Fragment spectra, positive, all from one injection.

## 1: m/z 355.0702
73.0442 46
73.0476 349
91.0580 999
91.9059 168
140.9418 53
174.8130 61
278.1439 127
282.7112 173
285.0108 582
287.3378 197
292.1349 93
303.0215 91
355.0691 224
Likely siloxane background ion. This scan alone may not settle the call. Retention time: 7.4 min.

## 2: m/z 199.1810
51.0576 40
68.9872 40
74.0972 999 C4H12N+ (loss of C7H11NO)
75.0334 197
75.0374 50
76.9622 47
100.0764 275 C5H10NO+ (loss of C6H13N)
113.1329 54 C8H17+ (loss of C3H6N2O)
169.8403 68
172.0086 73
194.9447 73
199.1814 253 precursor
Best ion formula, uncertain: C11H23N2O+. Retention time: 7.4 min.
Chance of each structure for C11H22N2O [M+H]+: 3-cyclohexyl-1,1-diethylurea, CCN(CC)C(=O)NC1CCCCC1: 0.46; something else: 0.54

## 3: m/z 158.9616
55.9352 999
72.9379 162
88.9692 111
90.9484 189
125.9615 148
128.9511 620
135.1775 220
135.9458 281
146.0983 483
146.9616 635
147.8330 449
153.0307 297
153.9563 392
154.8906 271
Likely inorganic or metal-containing ion. Retention time: 7.4 min.

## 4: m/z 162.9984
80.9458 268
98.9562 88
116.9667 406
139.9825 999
Likely inorganic or metal-containing ion. Retention time: 7.5 min.

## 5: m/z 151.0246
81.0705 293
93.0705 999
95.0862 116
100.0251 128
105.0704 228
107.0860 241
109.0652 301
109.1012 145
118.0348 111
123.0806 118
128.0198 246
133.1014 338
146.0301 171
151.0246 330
Unassigned. Retention time: 7.5 min.

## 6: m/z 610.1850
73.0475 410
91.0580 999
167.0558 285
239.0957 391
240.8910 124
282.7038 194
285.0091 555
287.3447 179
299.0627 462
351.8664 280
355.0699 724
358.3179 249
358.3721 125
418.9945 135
Likely siloxane background ion. Retention time: 7.5 min.

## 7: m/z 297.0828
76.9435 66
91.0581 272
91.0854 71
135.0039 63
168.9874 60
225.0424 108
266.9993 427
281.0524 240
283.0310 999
Reads as iron adduct ion (FeC10H25O4S+). Retention time: 7.5 min.

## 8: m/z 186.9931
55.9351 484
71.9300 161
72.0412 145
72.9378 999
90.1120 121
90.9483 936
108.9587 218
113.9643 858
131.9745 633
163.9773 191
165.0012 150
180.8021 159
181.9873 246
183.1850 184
Likely inorganic or metal-containing ion. Retention time: 7.5 min.

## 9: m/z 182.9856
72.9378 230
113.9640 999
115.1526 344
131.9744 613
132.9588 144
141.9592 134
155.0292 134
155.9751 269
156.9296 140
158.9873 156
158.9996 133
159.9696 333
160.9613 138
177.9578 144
Likely inorganic or metal-containing ion. Retention time: 7.5 min.

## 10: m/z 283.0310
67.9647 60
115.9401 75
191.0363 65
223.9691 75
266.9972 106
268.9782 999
Likely inorganic or metal-containing ion. This scan alone may not settle the call. Retention time: 7.5 min.

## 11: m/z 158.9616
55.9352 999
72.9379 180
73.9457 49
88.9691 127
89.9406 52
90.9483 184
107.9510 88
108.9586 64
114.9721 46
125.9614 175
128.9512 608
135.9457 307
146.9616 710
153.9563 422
Likely inorganic or metal-containing ion. Retention time: 7.5 min.

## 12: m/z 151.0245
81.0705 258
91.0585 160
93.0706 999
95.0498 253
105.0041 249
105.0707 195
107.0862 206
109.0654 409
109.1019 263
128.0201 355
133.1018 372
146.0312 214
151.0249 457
No confident match or formula. Retention time: 7.6 min.

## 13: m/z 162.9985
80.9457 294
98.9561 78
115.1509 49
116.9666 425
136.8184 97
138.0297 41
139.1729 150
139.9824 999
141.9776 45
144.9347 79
Likely inorganic or metal-containing ion. Retention time: 7.6 min.

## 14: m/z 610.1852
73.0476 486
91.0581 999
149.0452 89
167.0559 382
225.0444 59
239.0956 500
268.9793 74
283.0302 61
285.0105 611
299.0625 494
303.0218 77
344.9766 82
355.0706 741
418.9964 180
Likely siloxane background ion. Retention time: 7.6 min.

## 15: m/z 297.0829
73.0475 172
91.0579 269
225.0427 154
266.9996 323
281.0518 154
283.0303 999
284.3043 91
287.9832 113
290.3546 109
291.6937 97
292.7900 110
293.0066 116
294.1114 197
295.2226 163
Reads as iron adduct ion (FeC10H25O4S+). Retention time: 7.6 min.

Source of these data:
MS platform: Q Exactive HF
Study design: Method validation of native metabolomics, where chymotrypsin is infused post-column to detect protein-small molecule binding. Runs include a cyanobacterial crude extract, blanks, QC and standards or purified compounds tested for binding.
Run type: standard
Data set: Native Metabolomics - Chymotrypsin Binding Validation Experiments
